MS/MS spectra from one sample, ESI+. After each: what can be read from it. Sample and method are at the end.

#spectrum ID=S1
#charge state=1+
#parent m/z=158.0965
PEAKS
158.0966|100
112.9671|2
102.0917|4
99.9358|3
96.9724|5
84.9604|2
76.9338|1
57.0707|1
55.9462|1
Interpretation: Tentative composition C11H12N+. Possibly formed in the source. RT 8.2 min. Energy setting: 30.

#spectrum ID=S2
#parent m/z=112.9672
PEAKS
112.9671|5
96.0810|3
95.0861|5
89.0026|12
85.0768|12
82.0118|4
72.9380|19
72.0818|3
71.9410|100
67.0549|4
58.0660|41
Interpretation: No confident match or formula. RT 8.1 min. Energy setting: 30.

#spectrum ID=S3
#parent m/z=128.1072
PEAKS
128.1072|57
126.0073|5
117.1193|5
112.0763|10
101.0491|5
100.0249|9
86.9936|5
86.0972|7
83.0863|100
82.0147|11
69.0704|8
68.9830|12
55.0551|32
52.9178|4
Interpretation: Neutral losses: CH3NO to 83.0863. Fragments: 83.0863 C6H11+, 55.0551 C4H7+. Tentative composition C7H14NO+. Estimated probability 0.86. RT 8.2 min. Energy setting: 30.
Structure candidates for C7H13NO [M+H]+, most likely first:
  N-Cyclohexylformamide, O=CNC1CCCCC1, p=0.29
  Cyclohexanecarboxamide, NC(=O)C1CCCCC1, p=0.05
  none of these, p=0.66

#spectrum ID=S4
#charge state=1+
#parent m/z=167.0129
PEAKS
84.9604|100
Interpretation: Likely inorganic or metal-containing ion. Estimated probability 0.80. RT 8.2 min. Energy setting: 30.

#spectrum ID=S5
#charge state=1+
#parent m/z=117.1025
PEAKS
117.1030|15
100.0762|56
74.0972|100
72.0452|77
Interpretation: Neutral losses: NH3 to 100.0762, HNCO to 74.0972, C2H7N to 72.0452. Fragments: 74.0972 C4H12N+, 72.0452 C3H6NO+. [M+H]+ of C5H12N2O, probably 1,1-diethylurea, CCN(CC)C(N)=O. Likely class: Organic carbonic acids and derivatives. Estimated probability 0.75. RT 8.2 min. Energy setting: 30.
Structure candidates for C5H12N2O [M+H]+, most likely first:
  1,1-diethylurea, CCN(CC)C(N)=O, p=0.75
  none of these, p=0.25

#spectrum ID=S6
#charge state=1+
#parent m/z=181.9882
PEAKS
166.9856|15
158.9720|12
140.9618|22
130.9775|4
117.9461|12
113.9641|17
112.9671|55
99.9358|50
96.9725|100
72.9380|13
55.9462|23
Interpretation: Likely inorganic or metal-containing ion. Estimated probability 0.80. RT 8.2 min. Energy setting: 30.

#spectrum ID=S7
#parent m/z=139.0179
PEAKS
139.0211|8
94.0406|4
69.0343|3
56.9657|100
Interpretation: Reads as calcium adduct ion (CaC4H7N2O+). A better scan would help confirm this. Estimated probability 0.90. RT 8.2 min. Energy setting: 30.

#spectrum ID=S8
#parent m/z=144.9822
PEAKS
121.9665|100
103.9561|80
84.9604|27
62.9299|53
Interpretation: Likely inorganic or metal-containing ion. Estimated probability 0.80. RT 8.2 min. Energy setting: 30.

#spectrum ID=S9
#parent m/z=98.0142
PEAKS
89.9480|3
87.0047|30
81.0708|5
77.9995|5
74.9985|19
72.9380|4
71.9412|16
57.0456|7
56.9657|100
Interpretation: Likely inorganic or metal-containing ion. A better scan would help confirm this. Estimated probability 0.78. The spectrum may be mixed. RT 8.2 min. Energy setting: 30.

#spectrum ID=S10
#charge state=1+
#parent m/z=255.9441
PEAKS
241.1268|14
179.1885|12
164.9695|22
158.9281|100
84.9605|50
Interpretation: Likely inorganic or metal-containing ion. Estimated probability 0.80. RT 8.1 min. Energy setting: 30.

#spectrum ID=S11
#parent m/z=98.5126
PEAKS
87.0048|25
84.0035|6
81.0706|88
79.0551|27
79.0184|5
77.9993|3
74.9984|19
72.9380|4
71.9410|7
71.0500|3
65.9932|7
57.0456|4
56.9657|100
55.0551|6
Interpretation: No annotation. The spectrum may be mixed. RT 8.1 min. Energy setting: 30.

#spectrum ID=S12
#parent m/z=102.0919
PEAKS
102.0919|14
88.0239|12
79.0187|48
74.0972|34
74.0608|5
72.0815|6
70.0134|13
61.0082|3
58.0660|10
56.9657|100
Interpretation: Neutral losses: CO to 74.0972. Tentative composition C5H12NO+. Possibly formed in the source. The spectrum may be mixed. RT 8.2 min. Energy setting: 30.

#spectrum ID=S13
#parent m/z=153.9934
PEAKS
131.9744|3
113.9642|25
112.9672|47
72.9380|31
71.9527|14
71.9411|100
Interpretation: Likely inorganic or metal-containing ion. Estimated probability 0.80. RT 8.2 min. Energy setting: 30.

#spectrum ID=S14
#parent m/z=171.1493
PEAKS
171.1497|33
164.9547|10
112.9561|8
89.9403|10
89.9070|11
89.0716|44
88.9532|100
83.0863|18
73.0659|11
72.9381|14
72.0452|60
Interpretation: [M+H]+ of C9H18N2O; best candidate, uncertain: 3-Cyclohexyl-1,1-dimethylurea, CN(C)C(=O)NC1CCCCC1. Estimated probability 0.53. RT 8.2 min. Energy setting: 30.
Structure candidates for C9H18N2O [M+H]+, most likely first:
  3-Cyclohexyl-1,1-dimethylurea, CN(C)C(=O)NC1CCCCC1, p=0.53
  none of these, p=0.47

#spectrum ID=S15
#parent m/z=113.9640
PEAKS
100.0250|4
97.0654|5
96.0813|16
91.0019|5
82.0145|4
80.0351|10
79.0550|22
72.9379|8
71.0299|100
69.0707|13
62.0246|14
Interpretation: No annotation. The spectrum may be mixed. RT 8.2 min. Energy setting: 30.

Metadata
Organism: Homo sapiens
Instrument: Thermo Q Exactive Orbitrap
Time: 24 h
Method: positive mode, reversed phase
Strain: 5637 bladder cancer cell line
Material: cultured cells
Sample: sample source: 5637 cells; treatment: Hypoxia plus glucose restriction
Dataset: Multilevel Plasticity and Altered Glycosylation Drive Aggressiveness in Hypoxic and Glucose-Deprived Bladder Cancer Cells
